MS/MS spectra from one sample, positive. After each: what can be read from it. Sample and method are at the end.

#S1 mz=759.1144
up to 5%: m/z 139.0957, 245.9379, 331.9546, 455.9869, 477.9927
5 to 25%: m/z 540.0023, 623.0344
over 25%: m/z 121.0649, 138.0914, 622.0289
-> By mass alone: 138.0914 C8H12NO+, 121.0649 C8H9O+. No formula scored well. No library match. Observed at 0.6 min.

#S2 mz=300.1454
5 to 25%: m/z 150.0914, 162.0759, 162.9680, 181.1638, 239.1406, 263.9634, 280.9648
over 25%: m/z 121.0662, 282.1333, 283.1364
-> Neutral losses: H2O to 282.1333. By mass alone: 162.0759 C6H12NO4+, 150.0914 C9H12NO+. No formula scored well. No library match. Observed at 0.6 min.

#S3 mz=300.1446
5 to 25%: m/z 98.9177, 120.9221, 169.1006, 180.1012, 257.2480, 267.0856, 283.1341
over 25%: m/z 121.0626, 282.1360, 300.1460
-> Ion formula probably C14H22NO6+. The call may need more than this one scan. Observed at 0.7 min.

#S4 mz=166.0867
up to 5%: m/z 124.0866, 125.9681, 128.0525
5 to 25%: m/z 84.9576, 102.9691, 103.0573, 121.0827, 131.0459
over 25%: m/z 120.0804 [C8H10N+ phenylalanine immonium], 166.0871 [C9H12NO2+ (precursor)]
-> Phenylalanine, NC(Cc1ccccc1)C(=O)O; C9H11NO2, [M+H]+. No standard was run. Likely class: Carboxylic acids and derivatives. A better scan would help confirm this. Confidence 0.92. Observed at 1.1 min.
Candidates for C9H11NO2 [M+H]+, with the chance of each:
- Phenylalanine, NC(Cc1ccccc1)C(=O)O 0.92
- something else 0.08

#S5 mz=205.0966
5 to 25%: m/z 95.0482 [C6H7O+ loss of C5H6N2O], 117.0538, 118.0661, 152.1154, 170.0601 [C11H8NO+ loss of H2O + NH3], 181.0082, 189.0705, 205.1005
over 25%: m/z 146.0618, 188.0708 [C11H10NO2+ loss of NH3]
-> Likely Tryptophan, NC(Cc1c[nH]c2ccccc12)C(=O)O (C11H12N2O2, [M+H]+). Likely class: Indoles and derivatives. A better scan would help confirm this. Confidence 0.85. Observed at 2.2 min.
Candidates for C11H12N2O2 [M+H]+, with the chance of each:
- Tryptophan, NC(Cc1c[nH]c2ccccc12)C(=O)O 0.85
- something else 0.15

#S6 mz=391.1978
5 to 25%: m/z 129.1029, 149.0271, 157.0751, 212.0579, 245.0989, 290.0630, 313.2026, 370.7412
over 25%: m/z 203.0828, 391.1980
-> Ion formula probably C19H27N4O5+. A better scan would help confirm this. Observed at 2.2 min.

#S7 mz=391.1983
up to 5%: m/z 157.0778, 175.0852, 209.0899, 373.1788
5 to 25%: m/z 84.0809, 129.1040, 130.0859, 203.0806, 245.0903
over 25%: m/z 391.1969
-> Ion formula probably C19H27N4O5+. A better scan would help confirm this. Observed at 2.2 min.

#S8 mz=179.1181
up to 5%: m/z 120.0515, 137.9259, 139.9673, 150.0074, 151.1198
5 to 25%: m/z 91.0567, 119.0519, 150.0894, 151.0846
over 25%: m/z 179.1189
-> Ion formula probably C10H15N2O+. This ion alone may not settle the call. Observed at 2.3 min.

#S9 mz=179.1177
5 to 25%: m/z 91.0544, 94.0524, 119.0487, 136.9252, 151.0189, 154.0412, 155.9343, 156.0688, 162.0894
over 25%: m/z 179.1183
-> Ion formula probably C10H15N2O+. Possibly formed in the source. Observed at 2.3 min.

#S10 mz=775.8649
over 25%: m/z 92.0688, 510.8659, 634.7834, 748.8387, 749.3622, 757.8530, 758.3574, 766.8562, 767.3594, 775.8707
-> Neutral losses: H2O to 757.8530. No formula scored well. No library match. Observed at 2.4 min.

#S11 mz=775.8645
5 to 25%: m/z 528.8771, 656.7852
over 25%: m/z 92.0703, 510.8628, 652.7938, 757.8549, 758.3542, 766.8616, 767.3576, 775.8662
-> Neutral losses: H2O to 757.8549. By mass alone: 92.0703 C3H10NO2+. No formula scored well. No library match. Observed at 2.4 min.

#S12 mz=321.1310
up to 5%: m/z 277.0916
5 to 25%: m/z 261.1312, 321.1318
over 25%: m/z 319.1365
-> Ion formula probably C15H22NaO6+. This ion alone may not settle the call. Much of the strong signal is not assigned to this ion. Observed at 2.5 min.

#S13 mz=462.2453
over 25%: m/z 116.0701 [C5H10NO2+], 188.0922 [C8H14NO4+], 206.1026 [C8H16NO5+], 235.1446 [C13H19N2O2+], 283.1646 [C14H23N2O4+ loss of C6H13NO5], 293.1480, 301.1765 [C14H25N2O5+ loss of C6H11NO4], 378.2003, 444.2359, 462.2456 [C20H36N3O9+ (precursor)]
-> Ion C20H36N3O9+, likely [M+H]+ of C20H35N3O9; structure open. Confidence 0.80. Observed at 2.5 min.
Candidates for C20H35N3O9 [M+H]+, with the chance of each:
- CC(C)CC(NC(=O)C(C)NCC(=O)C(O)C(O)C(O)CO)C(=O)N1CCCC1C(=O)O (in silico) 0.11
- CCC(C)C(NC(=O)C(C)NCC(=O)C(O)C(O)C(O)CO)C(=O)N1CCCC1C(=O)O (in silico) 0.04
- something else 0.85

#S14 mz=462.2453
over 25%: m/z 116.0703 [C5H10NO2+], 188.0912 [C8H14NO4+], 235.1464, 265.1557, 283.1622, 311.1603 [C15H23N2O5+ loss of C5H13NO4], 378.2004, 408.2155, 426.2273, 462.2407 [C20H36N3O9+ (precursor)]
-> Ion C20H36N3O9+, likely [M+H]+ of C20H35N3O9; structure open. Confidence 0.82. Observed at 2.5 min.
Candidates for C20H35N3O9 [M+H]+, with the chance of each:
- CC(C)CC(NC(=O)C(C)NCC(=O)C(O)C(O)C(O)CO)C(=O)N1CCCC1C(=O)O (in silico) 0.11
- CCC(C)C(NC(=O)C(C)NCC(=O)C(O)C(O)C(O)CO)C(=O)N1CCCC1C(=O)O (in silico) 0.04
- something else 0.85

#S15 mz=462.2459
5 to 25%: m/z 293.1501, 311.1583, 379.2070, 408.2095
over 25%: m/z 188.0907 [C8H14NO4+], 235.1428, 283.1644 [C14H23N2O4+ loss of C6H13NO5], 378.2029 [C19H28N3O5+ loss of CH8O4], 444.2332 [C20H34N3O8+ loss of H2O], 462.2472 [C20H36N3O9+ (precursor)]
-> Ion C20H36N3O9+, likely [M+H]+ of C20H35N3O9; structure open. Confidence 0.83. Observed at 2.5 min.
Candidates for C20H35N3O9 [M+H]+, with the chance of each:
- CC(C)CC(NC(=O)C(C)NCC(=O)C(O)C(O)C(O)CO)C(=O)N1CCCC1C(=O)O (in silico) 0.11
- CCC(C)C(NC(=O)C(C)NCC(=O)C(O)C(O)C(O)CO)C(=O)N1CCCC1C(=O)O (in silico) 0.04
- something else 0.85

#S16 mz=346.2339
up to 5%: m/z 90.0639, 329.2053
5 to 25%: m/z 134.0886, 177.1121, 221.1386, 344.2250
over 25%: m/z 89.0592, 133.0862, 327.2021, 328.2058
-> By mass alone: 133.0862 C6H13O3+, 89.0592 C4H9O2+. Often a marker: 133.0862 (polyethylene glycol unit), 89.0592 (polyethylene glycol unit); isomers are possible. No formula scored well. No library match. Observed at 2.6 min.

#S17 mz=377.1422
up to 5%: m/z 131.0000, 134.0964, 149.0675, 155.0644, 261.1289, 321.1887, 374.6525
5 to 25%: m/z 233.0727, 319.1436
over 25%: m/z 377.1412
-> Ion formula probably C14H26NaO10+. A better scan would help confirm this. Observed at 2.6 min.

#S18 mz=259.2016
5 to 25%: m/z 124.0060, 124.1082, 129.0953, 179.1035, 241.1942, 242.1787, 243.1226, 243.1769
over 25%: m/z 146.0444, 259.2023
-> No formula scored well. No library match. Observed at 2.7 min.

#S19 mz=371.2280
5 to 25%: m/z 87.0428, 131.0709 [C6H11O3+], 134.0874, 178.1127, 221.1373 [C10H21O5+ (piece *CCOCCOCCOCCOCCO)], 327.1998 [C14H31O8+ loss of C2H4O]
over 25%: m/z 89.0598 [C4H9O2+ (piece *CCOCCO)], 133.0865 [C6H13O3+ (piece *CCOCCOCCO)], 177.1118 [C8H17O4+ (piece *CCOCCOCCOCCO)], 371.2289 [C16H35O9+ (precursor)]
-> Likely Octaethylene glycol, OCCOCCOCCOCCOCCOCCOCCOCCO (C16H34O9, [M+H]+). Likely class: Organooxygen compounds. Confidence 0.88. Observed at 2.7 min.
Candidates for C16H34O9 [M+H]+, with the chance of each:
- Octaethylene glycol, OCCOCCOCCOCCOCCOCCOCCOCCO 0.88
- something else 0.12

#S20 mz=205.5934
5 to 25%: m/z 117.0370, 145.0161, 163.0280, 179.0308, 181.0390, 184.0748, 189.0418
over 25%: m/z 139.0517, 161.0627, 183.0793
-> No formula scored well. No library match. Observed at 2.7 min.

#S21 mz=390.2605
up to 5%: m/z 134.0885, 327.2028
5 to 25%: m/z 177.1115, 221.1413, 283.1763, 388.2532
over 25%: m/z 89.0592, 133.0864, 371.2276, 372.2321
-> By mass alone: 133.0864 C6H13O3+, 89.0592 C4H9O2+. Often a marker: 133.0864 (polyethylene glycol unit), 89.0592 (polyethylene glycol unit); isomers are possible. No formula scored well. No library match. Observed at 2.7 min.

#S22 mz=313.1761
up to 5%: m/z 82.0645 [C5H8N+], 89.0576
5 to 25%: m/z 124.1130, 129.0730, 140.1071 [C8H14NO+ loss of C7H11NO4], 215.1395 [C10H19N2O3+ loss of C5H6O2], 297.2010, 313.1786 [C15H25N2O5+ (precursor)]
over 25%: m/z 128.0702 [C6H10NO2+ loss of C9H15NO3], 186.1145 [C12H14N2+•]
-> Ion formula probably C15H25N2O5+. Confidence 0.53. Observed at 2.7 min.

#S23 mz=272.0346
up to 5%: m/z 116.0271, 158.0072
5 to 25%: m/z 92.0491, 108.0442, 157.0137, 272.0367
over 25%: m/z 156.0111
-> [M+H]+ of C9H10N4O2S2; best candidate, uncertain: sulfamethizole, Cc1nnc(NS(=O)(=O)c2ccc(N)cc2)s1. What was isolated is the M+1 isotope of that ion. Confidence 0.58. Observed at 2.7 min.

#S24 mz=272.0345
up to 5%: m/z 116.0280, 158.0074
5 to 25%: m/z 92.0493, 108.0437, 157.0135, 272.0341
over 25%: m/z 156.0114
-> [M+H]+ of C9H10N4O2S2; best candidate, uncertain: sulfamethizole, Cc1nnc(NS(=O)(=O)c2ccc(N)cc2)s1. What was isolated is the M+1 isotope of that ion. Confidence 0.54. Observed at 2.8 min.

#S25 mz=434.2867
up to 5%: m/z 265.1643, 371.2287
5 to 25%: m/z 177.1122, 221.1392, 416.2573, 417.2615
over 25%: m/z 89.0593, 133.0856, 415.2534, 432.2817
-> By mass alone: 133.0856 C6H13O3+, 89.0593 C4H9O2+. Often a marker: 133.0856 (polyethylene glycol unit), 89.0593 (polyethylene glycol unit); isomers are possible. No formula scored well. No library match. Observed at 2.8 min.

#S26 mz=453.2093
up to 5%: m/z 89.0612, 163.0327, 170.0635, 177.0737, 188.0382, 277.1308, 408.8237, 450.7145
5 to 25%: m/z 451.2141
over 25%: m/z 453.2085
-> Ion formula probably C24H31F2O6+. A better scan would help confirm this. Observed at 2.8 min.

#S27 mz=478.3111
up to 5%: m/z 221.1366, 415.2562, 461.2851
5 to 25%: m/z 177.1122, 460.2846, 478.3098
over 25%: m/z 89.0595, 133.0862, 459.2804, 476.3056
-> By mass alone: 133.0862 C6H13O3+, 89.0595 C4H9O2+. Often a marker: 133.0862 (polyethylene glycol unit), 89.0595 (polyethylene glycol unit); isomers are possible. No formula scored well. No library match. Observed at 2.9 min.

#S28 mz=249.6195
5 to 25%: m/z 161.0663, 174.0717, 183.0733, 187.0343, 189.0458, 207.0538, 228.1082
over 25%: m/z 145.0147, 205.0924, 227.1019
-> No formula scored well. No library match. Observed at 2.9 min.

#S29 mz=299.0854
up to 5%: m/z 181.0796, 222.1148 [C15H14N2+•]
5 to 25%: m/z 211.1220 [C14H15N2+ loss of C2O2S], 213.0470 [C12H9N2S+ loss of C4H6O2], 214.0558 [C12H10N2S+•], 227.0654, 240.0434, 256.0927
over 25%: m/z 255.0954 [C15H15N2S+ loss of CO2], 299.0848 [C16H15N2O2S+ (precursor)]
-> Ion formula probably C16H15N2O2S+. Confidence 0.72. Observed at 3.0 min.

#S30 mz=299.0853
up to 5%: m/z 173.0288 [C10H7NS+•], 186.0363 [C11H8NS+ loss of C5H7NO2], 211.1238, 214.0548, 222.1160, 227.0626
5 to 25%: m/z 213.0482 [C12H9N2S+ loss of C4H6O2], 255.0956 [C15H15N2S+ loss of CO2], 256.0977
over 25%: m/z 299.0851 [C16H15N2O2S+ (precursor)]
-> Ion formula probably C16H15N2O2S+. Confidence 0.72. Observed at 3.0 min.

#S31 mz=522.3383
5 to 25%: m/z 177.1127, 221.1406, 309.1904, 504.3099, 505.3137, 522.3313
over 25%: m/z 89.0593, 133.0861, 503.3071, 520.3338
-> By mass alone: 133.0861 C6H13O3+, 89.0593 C4H9O2+. Often a marker: 133.0861 (polyethylene glycol unit), 89.0593 (polyethylene glycol unit); isomers are possible. No formula scored well. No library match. Observed at 3.0 min.

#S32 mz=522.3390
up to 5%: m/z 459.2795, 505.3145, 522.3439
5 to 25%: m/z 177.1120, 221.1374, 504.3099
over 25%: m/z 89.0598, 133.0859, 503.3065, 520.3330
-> By mass alone: 133.0859 C6H13O3+, 89.0598 C4H9O2+. Often a marker: 133.0859 (polyethylene glycol unit), 89.0598 (polyethylene glycol unit); isomers are possible. No formula scored well. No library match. Observed at 3.0 min.

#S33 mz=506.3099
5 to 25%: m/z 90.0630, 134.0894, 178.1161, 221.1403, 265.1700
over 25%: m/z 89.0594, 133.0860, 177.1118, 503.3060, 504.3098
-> By mass alone: 133.0860 C6H13O3+, 89.0594 C4H9O2+. Often a marker: 133.0860 (polyethylene glycol unit), 89.0594 (polyethylene glycol unit); isomers are possible. No formula scored well. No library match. Observed at 3.0 min.

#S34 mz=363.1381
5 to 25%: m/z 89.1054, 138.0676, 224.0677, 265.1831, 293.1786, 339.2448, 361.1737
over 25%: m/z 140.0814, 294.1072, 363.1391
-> By mass alone: 140.0814 C6H10N3O+. No formula scored well. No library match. Observed at 3.0 min.

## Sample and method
Sample origin: Homo sapiens
Mass spectrometer: maXis impact HD
Extract: 90% ethanol-water
Material: stool (fecal swab)
Method: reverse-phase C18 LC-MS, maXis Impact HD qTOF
Data set: American Gut Phase 1 - Metabolomics
Keywords: human, stool, fecal, metabolome
MassIVE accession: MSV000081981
